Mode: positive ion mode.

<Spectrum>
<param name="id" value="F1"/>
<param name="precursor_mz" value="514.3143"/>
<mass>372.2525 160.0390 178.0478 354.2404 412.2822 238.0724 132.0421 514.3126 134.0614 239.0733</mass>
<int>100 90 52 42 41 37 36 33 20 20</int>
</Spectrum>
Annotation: Unassigned. Observed at 10.9 min.

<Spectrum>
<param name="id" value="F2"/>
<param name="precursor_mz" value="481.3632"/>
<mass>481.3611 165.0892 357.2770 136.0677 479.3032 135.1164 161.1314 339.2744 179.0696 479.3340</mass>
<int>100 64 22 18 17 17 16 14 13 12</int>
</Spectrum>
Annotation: Fragments with one fitting formula: 161.1314 C12H17+, 135.1164 C10H15+. Observed at 11.2 min.

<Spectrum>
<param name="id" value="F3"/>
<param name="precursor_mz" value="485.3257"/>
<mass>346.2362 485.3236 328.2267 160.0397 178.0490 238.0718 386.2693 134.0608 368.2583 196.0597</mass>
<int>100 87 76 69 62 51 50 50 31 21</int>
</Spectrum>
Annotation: No confident match or formula. Observed at 11.3 min.

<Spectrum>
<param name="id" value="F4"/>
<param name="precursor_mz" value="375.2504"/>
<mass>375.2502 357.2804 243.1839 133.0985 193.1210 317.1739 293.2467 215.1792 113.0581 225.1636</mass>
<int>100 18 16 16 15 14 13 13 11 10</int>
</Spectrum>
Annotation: Tentative composition C23H35O4+. A better scan would help confirm this. Observed at 11.3 min.

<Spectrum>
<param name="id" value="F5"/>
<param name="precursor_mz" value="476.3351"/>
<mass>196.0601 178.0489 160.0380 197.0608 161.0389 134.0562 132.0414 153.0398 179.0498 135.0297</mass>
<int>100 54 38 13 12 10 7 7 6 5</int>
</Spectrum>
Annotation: Fragments with one fitting formula: 135.0297 C5H3N4O+. Observed at 11.4 min.

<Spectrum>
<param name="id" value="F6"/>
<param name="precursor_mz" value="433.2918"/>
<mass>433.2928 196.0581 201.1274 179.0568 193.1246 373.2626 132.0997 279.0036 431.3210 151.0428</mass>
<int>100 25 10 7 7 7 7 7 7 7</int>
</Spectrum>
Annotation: Unassigned. Observed at 11.4 min.

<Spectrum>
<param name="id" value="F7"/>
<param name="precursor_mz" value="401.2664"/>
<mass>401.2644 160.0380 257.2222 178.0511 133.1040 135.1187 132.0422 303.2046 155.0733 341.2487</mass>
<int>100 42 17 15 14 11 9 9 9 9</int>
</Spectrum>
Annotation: Not annotated. Observed at 11.4 min.

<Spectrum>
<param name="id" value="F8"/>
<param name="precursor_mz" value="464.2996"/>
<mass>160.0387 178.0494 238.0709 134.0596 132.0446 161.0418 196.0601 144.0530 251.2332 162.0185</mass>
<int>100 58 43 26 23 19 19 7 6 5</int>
<ann>"C9H6NO2+" "C9H8NO3+" "C11H12NO5+" "C8H8NO+" "C8H6NO+" "" "C9H10NO4+" "" "" ""</ann>
</Spectrum>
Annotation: Tentative composition C26H42NO6+. Estimated probability 0.58. Observed at 11.8 min.

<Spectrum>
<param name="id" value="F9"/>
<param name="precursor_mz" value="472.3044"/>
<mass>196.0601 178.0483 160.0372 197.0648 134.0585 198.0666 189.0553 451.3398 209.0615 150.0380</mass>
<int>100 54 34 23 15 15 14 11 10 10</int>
<ann>"C9H10NO4+" "C9H8NO3+" "" "" "" "" "" "" "" ""</ann>
</Spectrum>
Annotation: Tentative composition C28H42NO5+. Estimated probability 0.83. Observed at 11.8 min.

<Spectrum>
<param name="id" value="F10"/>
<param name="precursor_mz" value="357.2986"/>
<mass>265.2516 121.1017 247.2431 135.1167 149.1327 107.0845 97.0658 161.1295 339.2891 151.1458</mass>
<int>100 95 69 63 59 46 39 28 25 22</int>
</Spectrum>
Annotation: C21H41O4+; most likely C21H40O4 as [M+H]+. No structure assigned. Observed at 11.8 min.

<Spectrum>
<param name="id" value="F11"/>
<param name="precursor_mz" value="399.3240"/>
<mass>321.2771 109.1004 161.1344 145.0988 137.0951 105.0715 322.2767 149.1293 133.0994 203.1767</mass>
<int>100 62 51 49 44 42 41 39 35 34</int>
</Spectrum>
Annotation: Tentative composition C27H43O2+. Much of the strong signal is not assigned to this ion. Observed at 11.9 min.

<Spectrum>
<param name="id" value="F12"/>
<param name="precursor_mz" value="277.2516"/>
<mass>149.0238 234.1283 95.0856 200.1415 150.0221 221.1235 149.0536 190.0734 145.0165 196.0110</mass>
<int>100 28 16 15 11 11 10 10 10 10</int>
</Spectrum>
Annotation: Tentative composition C19H33O+. Much of the strong signal is not assigned to this ion. Observed at 12.0 min.

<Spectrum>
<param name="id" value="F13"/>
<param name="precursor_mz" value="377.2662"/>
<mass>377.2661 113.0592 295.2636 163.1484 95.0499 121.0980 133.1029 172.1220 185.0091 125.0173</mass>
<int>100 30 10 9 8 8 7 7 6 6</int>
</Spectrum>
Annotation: Ranked ion formulas (unconfirmed): C23H37O4+, score 0.18. Fragments with one fitting formula: 163.1484 C12H19+. Observed at 12.0 min.

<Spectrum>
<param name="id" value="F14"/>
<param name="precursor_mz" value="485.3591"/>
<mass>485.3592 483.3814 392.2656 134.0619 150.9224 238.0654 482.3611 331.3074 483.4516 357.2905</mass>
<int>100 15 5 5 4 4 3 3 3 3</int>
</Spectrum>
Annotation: Tentative composition C29H50NaO4+. This ion alone may not settle the call. Observed at 12.1 min.

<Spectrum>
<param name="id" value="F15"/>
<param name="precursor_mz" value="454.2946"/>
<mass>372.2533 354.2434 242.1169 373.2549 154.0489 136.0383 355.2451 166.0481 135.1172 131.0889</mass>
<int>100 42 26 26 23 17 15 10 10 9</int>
<ann>"C23H34NO3+ (C5H6O lost)" "C23H32NO2+" "C15H16NO2+" "" "C7H8NO3+" "C7H6NO2+" "" "" "C10H15+" ""</ann>
</Spectrum>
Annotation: Tentative composition C28H40NO4+. Estimated probability 0.58. Observed at 12.1 min.

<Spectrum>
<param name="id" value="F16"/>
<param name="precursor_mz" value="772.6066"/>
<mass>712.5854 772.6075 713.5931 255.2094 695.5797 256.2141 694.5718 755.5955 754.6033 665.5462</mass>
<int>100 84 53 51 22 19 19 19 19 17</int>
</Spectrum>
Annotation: Precursor loses C2H4O2 to 712.5854. Observed at 12.2 min.

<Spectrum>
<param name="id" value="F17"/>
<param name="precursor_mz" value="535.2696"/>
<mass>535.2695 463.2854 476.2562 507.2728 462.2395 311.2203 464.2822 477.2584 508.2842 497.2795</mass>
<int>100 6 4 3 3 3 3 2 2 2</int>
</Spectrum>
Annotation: Precursor loses CO to 507.2728. Observed at 12.3 min.

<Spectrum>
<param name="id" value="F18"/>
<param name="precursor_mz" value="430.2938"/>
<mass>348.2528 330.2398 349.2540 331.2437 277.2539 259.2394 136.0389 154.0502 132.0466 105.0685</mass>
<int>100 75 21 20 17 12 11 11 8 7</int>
<ann>"C21H34NO3+ (C5H6O lost)" "C21H32NO2+" "" "" "" "" "C7H6NO2+" "C7H8NO3+" "" ""</ann>
</Spectrum>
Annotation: Tentative composition C26H40NO4+. A better scan would help confirm this. Estimated probability 0.88. Observed at 12.6 min.

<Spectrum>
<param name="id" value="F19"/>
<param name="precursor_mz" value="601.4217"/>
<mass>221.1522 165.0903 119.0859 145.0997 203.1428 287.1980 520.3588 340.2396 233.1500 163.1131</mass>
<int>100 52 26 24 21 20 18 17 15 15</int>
<ann>"C14H21O2+" "C10H13O2+" "C9H11+" "" "C14H19O+" "" "" "C23H32O2+•" "" ""</ann>
</Spectrum>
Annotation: Tentative composition C40H57O4+. A better scan would help confirm this. Estimated probability 0.75. Observed at 12.7 min.

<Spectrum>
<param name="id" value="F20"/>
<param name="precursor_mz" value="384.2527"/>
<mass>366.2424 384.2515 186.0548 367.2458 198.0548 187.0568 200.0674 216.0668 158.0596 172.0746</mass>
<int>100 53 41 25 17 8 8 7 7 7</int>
<ann>"C24H32NO2+ (H2O lost)" "C24H34NO3+ precursor" "C11H8NO2+" "" "C12H8NO2+" "" "" "" "C10H8NO+" "C11H10NO+"</ann>
</Spectrum>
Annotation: Tentative composition C24H34NO3+. Estimated probability 0.65. Observed at 12.8 min.

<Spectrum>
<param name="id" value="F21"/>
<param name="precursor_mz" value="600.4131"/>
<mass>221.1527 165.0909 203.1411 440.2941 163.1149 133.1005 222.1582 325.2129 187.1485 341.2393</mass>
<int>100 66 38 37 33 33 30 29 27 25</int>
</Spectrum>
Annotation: Fragments with one fitting formula: 133.1005 C10H13+. Observed at 12.8 min.

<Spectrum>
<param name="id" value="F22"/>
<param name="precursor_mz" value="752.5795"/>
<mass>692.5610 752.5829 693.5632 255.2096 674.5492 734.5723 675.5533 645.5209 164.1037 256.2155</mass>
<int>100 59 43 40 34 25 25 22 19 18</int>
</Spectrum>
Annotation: No annotation. Observed at 12.9 min.

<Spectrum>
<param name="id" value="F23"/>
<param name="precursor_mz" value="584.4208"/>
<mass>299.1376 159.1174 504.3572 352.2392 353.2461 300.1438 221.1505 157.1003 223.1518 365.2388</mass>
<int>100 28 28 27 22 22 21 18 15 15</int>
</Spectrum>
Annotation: Fragments with one fitting formula: 157.1003 C12H13+. Observed at 13.1 min.

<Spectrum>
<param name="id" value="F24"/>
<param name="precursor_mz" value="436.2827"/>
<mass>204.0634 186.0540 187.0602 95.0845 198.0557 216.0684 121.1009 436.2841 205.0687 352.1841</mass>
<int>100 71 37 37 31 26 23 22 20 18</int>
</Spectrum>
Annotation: Fragments with one fitting formula: 121.1009 C9H13+, 95.0845 C7H11+. Observed at 13.2 min.

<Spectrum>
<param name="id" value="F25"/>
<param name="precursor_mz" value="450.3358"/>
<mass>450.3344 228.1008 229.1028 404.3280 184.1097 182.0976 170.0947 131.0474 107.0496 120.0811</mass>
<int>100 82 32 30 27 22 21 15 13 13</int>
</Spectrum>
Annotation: Fragments with one fitting formula: 120.0811 C8H10N+, 107.0496 C7H7O+. Possible markers: 120.0811 (phenylalanine immonium). Observed at 13.3 min.

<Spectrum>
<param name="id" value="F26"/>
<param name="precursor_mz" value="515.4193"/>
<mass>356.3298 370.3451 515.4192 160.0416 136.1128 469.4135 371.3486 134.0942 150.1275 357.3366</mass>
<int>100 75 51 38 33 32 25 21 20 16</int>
<ann>"C25H42N+" "C26H44N+" "C32H55N2O3+ precursor" "" "" "C31H53N2O+ (CH2O2 lost)" "" "" "C10H16N+" "C22H45O3+"</ann>
</Spectrum>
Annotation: Tentative composition C32H55N2O3+. Estimated probability 0.59. Observed at 13.3 min.

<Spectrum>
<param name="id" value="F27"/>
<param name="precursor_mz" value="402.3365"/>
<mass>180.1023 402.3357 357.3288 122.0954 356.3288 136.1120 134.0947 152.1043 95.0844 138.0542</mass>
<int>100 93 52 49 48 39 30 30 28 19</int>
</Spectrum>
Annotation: Tentative composition C26H44NO2+. Observed at 13.4 min.

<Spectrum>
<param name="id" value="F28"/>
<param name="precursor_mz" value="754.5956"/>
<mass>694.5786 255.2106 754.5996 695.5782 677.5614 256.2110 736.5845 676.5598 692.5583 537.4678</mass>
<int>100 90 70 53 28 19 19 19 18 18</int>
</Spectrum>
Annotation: Precursor loses H2O to 736.5845. Observed at 13.4 min.

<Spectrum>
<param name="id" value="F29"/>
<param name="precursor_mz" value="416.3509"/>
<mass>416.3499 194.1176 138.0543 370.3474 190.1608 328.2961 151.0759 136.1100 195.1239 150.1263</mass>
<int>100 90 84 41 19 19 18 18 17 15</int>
<ann>"C27H46NO2+ precursor" "C11H16NO2+" "C7H8NO2+" "C26H44N+ (CH2O2 lost)" "" "" "" "" "" "C10H16N+"</ann>
</Spectrum>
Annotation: Tentative composition C27H46NO2+. Estimated probability 0.86. Observed at 13.5 min.
Possible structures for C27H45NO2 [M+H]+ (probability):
Tomatidine, CC1CCC2(NC1)OC1CC3C4CCC5CC(O)CCC5(C)C4CCC3(C)C1C2C: 11%
[(E)-3,7,11,15-tetramethylhexadec-2-enyl] N-phenylcarbamate, CC(=CCOC(=O)Nc1ccccc1)CCCC(C)CCCC(C)CCCC(C)C: 6%
ethyl 4-(octadec-9-enylamino)benzoate, CCCCCCCCC=CCCCCCCCCNc1ccc(C(=O)OCC)cc1: 5%
not listed: 78%

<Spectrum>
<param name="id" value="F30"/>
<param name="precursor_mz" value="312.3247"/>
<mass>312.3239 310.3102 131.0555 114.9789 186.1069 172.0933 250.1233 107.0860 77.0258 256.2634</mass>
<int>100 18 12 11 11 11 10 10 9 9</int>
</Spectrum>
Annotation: Tentative composition C20H42NO+. Observed at 13.6 min.

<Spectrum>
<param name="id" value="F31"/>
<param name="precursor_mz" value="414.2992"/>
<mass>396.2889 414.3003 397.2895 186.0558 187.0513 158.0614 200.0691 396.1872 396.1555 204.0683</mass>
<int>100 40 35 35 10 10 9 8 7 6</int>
<ann>"C26H38NO2+ (H2O lost)" "C26H40NO3+ precursor" "" "" "" "" "C12H10NO2+" "" "" ""</ann>
</Spectrum>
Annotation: Tentative composition C26H40NO3+. Estimated probability 0.83. Observed at 13.9 min.

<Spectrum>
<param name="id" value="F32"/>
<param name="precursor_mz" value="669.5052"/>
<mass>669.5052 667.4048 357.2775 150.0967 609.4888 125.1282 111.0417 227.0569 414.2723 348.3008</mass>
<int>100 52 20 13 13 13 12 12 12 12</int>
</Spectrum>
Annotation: Tentative composition C40H70NaO6+. This ion alone may not settle the call. Observed at 14.0 min.

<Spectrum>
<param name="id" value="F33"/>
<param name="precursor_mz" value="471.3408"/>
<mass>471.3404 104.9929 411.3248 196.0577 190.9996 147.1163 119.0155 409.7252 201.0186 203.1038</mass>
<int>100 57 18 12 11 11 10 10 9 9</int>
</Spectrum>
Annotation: Fragments with one fitting formula: 147.1163 C11H15+. Observed at 14.6 min.

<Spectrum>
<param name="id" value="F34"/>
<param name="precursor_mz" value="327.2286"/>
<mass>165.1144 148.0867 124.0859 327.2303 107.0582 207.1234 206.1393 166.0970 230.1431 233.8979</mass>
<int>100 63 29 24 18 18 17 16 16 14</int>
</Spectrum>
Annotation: Fragments with one fitting formula: 124.0859 C6H10N3+. Observed at 16.2 min.

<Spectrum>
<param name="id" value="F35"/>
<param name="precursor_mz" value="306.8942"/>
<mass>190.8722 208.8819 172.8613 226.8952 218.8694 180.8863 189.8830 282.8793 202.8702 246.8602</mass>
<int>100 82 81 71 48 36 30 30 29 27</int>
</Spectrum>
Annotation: Likely inorganic or metal-containing ion. Estimated probability 0.65. Observed at 16.7 min.

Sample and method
Organisms in the study include: Homo sapiens, Rattus norvegicus
MS platform: maXis
Preparation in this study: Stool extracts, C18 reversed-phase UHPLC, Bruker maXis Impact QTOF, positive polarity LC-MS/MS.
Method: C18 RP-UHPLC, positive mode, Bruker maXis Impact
Material: stool
Project: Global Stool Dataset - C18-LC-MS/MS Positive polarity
Tags: Stool
